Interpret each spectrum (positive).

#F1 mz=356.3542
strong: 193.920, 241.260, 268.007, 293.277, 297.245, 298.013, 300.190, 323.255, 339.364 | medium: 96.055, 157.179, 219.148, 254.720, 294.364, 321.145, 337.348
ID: Ion formula C22H46NO2+; adduct and structure open. Much of the strong signal is not assigned to this ion. RT = 991 s

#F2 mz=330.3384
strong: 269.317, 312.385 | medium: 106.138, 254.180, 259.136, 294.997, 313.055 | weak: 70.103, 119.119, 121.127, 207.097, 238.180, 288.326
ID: Ion formula probably C20H44NO2+. Much of the strong signal is not assigned to this ion. RT = 963 s

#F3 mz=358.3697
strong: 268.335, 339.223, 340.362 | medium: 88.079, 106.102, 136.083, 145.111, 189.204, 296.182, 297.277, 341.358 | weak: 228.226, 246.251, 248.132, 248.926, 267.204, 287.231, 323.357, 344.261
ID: Ion formula probably C22H48NO2+. RT = 965 s

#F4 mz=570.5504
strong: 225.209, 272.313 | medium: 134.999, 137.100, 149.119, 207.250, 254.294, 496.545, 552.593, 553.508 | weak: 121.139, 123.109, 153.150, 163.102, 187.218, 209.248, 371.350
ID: Ion formula probably C35H72NO4+. This scan alone may not settle the call. Much of the strong signal is not assigned to this ion. RT = 989 s

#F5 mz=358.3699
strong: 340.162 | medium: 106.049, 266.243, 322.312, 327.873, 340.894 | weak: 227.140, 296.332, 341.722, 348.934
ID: Ion formula probably C22H48NO2+. RT = 986 s

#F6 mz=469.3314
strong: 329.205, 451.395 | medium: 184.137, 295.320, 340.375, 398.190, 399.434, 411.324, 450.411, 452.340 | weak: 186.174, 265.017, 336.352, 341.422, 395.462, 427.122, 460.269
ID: Ion formula probably C28H46NaO4+. Another ion of the same compound would help confirm this. Much of the strong signal is not assigned to this ion. RT = 968 s

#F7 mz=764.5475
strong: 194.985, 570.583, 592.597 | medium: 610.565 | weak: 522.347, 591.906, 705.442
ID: Ion formula probably C40H79NO10P+. This scan alone may not settle the call. Estimated probability 0.75. RT = 971 s.
Annotated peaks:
- 570.583 C36H76NO3+

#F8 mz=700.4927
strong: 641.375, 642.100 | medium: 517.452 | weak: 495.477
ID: Ion formula probably C36H72NNaO8P+. Much of the strong signal is not assigned to this ion. RT = 967 s

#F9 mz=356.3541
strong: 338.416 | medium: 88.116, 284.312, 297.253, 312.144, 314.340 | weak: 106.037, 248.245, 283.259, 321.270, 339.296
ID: Ion formula C22H46NO2+; adduct and structure open. Much of the strong signal is not assigned to this ion. RT = 962 s

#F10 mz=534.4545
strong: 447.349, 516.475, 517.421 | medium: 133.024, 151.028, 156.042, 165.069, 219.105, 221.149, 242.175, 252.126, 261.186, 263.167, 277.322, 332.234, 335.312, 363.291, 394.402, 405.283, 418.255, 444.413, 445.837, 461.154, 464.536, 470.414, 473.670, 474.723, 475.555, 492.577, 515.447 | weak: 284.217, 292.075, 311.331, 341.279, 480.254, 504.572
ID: Ion formula probably C33H60NO4+. Much of the strong signal is not assigned to this ion. RT = 966 s

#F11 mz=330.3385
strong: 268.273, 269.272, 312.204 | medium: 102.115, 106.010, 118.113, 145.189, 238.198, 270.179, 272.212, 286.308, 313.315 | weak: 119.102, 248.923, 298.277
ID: Ion formula C20H44NO2+; adduct and structure open. Much of the strong signal is not assigned to this ion. RT = 992 s

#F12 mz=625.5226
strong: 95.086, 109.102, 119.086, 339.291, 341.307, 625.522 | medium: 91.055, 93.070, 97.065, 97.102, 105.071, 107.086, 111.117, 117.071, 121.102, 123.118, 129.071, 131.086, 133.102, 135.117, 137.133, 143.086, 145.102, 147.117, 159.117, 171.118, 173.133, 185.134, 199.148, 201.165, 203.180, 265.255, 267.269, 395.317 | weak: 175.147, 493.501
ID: Ion formula probably C41H69O4+. RT = 961 s.
Annotated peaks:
- 91.055 C7H7+
- 93.070 C7H9+
- 95.086 C7H11+
- 97.065 C6H9O+
- 97.102 C7H13+
- 105.071 C8H9+
- 107.086 C8H11+
- 109.102 C8H13+
- 111.117 C8H15+
- 117.071 C9H9+
- 119.086 C9H11+
- 121.102 C9H13+
- 123.118 C9H15+
- 129.071 C10H9+
- 131.086 C10H11+
- 133.102 C10H13+
- 135.117 C10H15+
- 137.133 C10H17+
- 143.086 C11H11+
- 145.102 C11H13+
- 147.117 C11H15+
- 159.117 C12H15+
- 171.118 C13H15+
- 173.133 C13H17+
- 185.134 C14H17+
- 201.165 C15H21+
- 203.180 C15H23+
- 265.255 C18H33O+
- 267.269 C18H35O+
- 339.291 C21H39O3+
- 341.307 C21H41O3+
- 395.317 C24H43O4+
- 493.501 C33H65O2+
- 625.522 C41H69O4+ precursor

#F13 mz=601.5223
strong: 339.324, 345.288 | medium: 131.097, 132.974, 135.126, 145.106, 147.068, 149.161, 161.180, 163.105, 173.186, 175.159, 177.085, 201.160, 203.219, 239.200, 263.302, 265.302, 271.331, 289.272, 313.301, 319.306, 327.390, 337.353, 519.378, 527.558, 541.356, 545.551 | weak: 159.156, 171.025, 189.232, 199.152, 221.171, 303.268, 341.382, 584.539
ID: Ion formula C39H69O4+; adduct and structure open. This scan alone may not settle the call. Much of the strong signal is not assigned to this ion. RT = 963 s

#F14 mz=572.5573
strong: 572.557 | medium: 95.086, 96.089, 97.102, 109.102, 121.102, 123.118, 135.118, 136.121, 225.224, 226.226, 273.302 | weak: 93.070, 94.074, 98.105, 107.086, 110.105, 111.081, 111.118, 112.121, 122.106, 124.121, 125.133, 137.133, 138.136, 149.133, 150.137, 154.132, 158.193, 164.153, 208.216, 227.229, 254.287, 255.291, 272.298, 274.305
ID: Low-mass fragments fit 149.133 C11H17+, 137.133 C10H17+, 135.118 C10H15+, 125.133 C9H17+, 123.118 C9H15+, 121.102 C9H13+, 111.118 C8H15+, 111.081 C7H11O+, 109.102 C8H13+, 107.086 C8H11+, 97.102 C7H13+, 95.086 C7H11+, 93.070 C7H9+. RT = 977 s

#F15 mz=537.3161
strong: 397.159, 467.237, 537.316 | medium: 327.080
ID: Ion formula probably C33H46O4P+. Estimated probability 0.81. RT = 982 s.
Annotated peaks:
- 327.080 C18H16O4P+
- 397.159 C23H26O4P+
- 467.237 C28H36O4P+ (C5H10 lost)
- 537.316 C33H46O4P+ precursor
Possible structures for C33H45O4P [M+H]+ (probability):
- tris[4-(2-methylbutan-2-yl)phenyl] phosphate, CCC(C)(C)c1ccc(OP(=O)(Oc2ccc(C(C)(C)CC)cc2)Oc2ccc(C(C)(C)CC)cc2)cc1: 0.36
- tris[2-(2-methylbutan-2-yl)phenyl] phosphate, CCC(C)(C)c1ccccc1OP(=O)(Oc1ccccc1C(C)(C)CC)Oc1ccccc1C(C)(C)CC: 0.10
- tris(2-pentylphenyl) phosphate, CCCCCc1ccccc1OP(=O)(Oc1ccccc1CCCCC)Oc1ccccc1CCCCC: 0.04
- tris(4-pentylphenyl) phosphate, CCCCCc1ccc(OP(=O)(Oc2ccc(CCCCC)cc2)Oc2ccc(CCCCC)cc2)cc1: 0.04
- not listed: 0.46

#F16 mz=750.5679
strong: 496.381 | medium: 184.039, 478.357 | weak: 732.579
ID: Ion formula probably C40H81NO9P+. RT = 958 s

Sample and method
Organism or sample type: Homo sapiens
Acquired on: LTQ Orbitrap Velos
Study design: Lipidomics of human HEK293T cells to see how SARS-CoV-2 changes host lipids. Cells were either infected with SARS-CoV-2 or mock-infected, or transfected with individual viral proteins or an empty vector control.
This injection: time: 48 h; strain: HEK293T; treatment: viral protein NSP8 plasmid; material: cells
Project: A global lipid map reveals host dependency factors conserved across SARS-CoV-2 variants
